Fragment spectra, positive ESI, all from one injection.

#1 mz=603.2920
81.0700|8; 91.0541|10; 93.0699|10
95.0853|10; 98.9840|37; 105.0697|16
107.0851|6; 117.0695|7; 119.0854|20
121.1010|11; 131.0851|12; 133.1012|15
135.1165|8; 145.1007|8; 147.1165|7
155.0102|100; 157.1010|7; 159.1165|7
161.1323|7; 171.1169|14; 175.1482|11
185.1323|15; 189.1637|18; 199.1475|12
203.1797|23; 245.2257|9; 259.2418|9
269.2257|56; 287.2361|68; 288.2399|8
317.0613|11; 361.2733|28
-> Ion formula probably C29H48O11P+. Elutes at 353 s.

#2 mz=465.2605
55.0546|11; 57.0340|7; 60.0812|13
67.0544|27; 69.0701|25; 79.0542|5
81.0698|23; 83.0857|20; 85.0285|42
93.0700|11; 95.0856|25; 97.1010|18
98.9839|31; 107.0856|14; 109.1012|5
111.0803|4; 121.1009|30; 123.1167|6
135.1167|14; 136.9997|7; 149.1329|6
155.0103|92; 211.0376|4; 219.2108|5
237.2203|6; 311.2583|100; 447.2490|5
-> Tentatively the lipid LPG 16:1 (C22H43O9P, [M+H-H2O]+). Elutes at 356 s.

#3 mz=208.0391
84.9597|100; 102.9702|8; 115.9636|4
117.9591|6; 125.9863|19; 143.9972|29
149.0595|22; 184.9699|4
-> Likely inorganic or metal-containing ion. Elutes at 359 s.

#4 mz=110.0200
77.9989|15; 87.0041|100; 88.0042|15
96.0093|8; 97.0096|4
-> Likely magnesium adduct ion: MgC2H4N3O+. A better scan would help confirm this. Elutes at 355 s.

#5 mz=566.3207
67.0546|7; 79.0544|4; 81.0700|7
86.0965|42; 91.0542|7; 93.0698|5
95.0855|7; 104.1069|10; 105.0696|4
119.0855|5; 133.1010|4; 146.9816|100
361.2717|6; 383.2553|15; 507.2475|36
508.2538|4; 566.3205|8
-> Neutral losses: C3H9N to 507.2475. Likely formula C28H50NO7P ([M+Na]+, ion C28H50NNaO7P+). Likely class: Glycerophospholipids. Elutes at 357 s.

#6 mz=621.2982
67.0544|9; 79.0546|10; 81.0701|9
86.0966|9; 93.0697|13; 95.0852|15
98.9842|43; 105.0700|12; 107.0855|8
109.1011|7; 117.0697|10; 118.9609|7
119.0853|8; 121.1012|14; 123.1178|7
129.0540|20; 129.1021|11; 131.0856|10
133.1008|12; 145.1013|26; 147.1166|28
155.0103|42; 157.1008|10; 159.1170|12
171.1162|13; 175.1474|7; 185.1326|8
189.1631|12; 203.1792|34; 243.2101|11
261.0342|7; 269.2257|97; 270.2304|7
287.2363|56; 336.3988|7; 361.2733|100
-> Fragments with one fitting formula: 147.1166 C11H15+, 145.1013 C11H13+, 95.0852 C7H11+. Candidate ion formulas, none certain: C29H46N2NaO11+ (score 0.18, explains 100%). Elutes at 351 s.

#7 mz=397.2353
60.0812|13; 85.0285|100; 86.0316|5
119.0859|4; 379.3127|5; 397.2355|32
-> Ion formula probably C23H34NaO4+. A better scan would help confirm this. Elutes at 353 s.
Chance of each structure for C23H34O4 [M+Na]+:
  Calcitroate, C=C1C(=CC=C2CCCC3(C)C2CCC3C(C)CC(=O)O)CC(O)CC1O, p=15%
  Rostafuroxin, CC12CCC(O)CC1CCC1C2CCC2(C)C(O)(c3ccoc3)CCC12O, p=3%
  other, p=82%

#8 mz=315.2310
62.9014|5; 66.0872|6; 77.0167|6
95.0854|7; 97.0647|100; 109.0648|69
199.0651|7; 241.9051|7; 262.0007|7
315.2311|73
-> [M+H]+ of C21H30O2; best candidate, uncertain: progesterone, CC(=O)C1CCC2C3CCC4=CC(=O)CCC4(C)C3CCC12C. Elutes at 354 s.
Chance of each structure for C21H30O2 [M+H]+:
  progesterone, CC(=O)C1CCC2C3CCC4=CC(=O)CCC4(C)C3CCC12C, p=52%
  CC(=O)C1CCC2C1CCC1(C)C2CCC2=CC(=O)CCC21C, p=16%
  CC(=O)C1CCC2C3CCC4=CC(=O)CCC4C3(C)CCC12C, p=6%
  CC(=O)C1CCC2C3CCC4=CCC(=O)CC4(C)C3CCC12C, p=4%
  other, p=22%

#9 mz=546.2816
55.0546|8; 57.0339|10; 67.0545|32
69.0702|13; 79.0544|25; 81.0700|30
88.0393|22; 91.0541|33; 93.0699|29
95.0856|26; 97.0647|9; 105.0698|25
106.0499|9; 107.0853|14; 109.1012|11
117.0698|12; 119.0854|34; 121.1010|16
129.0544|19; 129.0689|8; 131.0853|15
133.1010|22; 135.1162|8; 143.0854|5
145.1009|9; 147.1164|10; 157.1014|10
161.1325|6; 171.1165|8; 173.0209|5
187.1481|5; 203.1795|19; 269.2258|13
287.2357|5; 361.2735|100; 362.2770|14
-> Tentatively the lipid LPS 20:4 (C26H44NO9P, [M+H]+). Elutes at 350 s.

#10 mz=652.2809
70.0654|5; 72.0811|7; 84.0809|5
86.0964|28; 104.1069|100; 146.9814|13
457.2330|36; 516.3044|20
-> Fragments with one fitting formula: 104.1069 C5H14NO+, 86.0964 C5H12N+, 72.0811 C4H10N+. Possible markers: 104.1069 (choline), 86.0964 (leucine or isoleucine immonium). Elutes at 348 s.

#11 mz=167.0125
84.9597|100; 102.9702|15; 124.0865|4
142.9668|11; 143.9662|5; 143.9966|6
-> Likely calcium adduct ion: CaC5H7N2O2+. Elutes at 352 s.

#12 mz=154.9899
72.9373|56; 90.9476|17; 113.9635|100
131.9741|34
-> Likely inorganic or metal-containing ion. Elutes at 354 s.

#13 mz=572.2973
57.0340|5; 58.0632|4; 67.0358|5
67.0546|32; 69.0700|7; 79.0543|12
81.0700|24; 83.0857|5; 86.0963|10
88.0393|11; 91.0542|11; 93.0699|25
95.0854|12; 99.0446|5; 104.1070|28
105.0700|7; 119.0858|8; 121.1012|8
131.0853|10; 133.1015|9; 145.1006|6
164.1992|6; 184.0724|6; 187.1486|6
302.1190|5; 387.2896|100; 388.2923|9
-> Tentatively the lipid LPS 22:5 (C28H46NO9P, [M+H]+). A better scan would help confirm this. Elutes at 360 s.

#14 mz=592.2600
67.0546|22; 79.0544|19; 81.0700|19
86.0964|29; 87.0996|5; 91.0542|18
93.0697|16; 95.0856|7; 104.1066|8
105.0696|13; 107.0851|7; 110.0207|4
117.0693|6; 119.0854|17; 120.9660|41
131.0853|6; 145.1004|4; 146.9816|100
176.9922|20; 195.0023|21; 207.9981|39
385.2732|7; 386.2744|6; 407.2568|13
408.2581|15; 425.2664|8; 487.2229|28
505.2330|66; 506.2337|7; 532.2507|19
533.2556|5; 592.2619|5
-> Fragments with one fitting formula: 86.0964 C5H12N+, 79.0544 C6H7+, 67.0546 C5H7+. Possible markers: 86.0964 (leucine or isoleucine immonium). Elutes at 357 s.

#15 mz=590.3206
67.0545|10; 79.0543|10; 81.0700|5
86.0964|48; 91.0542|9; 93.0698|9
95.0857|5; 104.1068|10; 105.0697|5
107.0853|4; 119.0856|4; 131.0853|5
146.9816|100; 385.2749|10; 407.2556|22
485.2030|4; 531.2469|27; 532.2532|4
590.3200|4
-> Neutral losses: C3H9N to 531.2469. Tentatively the lipid LPC 22:6 (C30H50NO7P, [M+Na]+). Elutes at 357 s.

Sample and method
Organism or sample type: Mus musculus
Acquired on: Q Exactive
Study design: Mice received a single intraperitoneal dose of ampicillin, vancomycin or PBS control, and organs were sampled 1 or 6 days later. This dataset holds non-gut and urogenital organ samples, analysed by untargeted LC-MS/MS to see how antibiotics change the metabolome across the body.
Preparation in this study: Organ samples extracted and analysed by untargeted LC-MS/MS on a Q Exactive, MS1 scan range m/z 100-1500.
This injection: sex: female
Data set: ABX 3D Mouse Plates 22-28
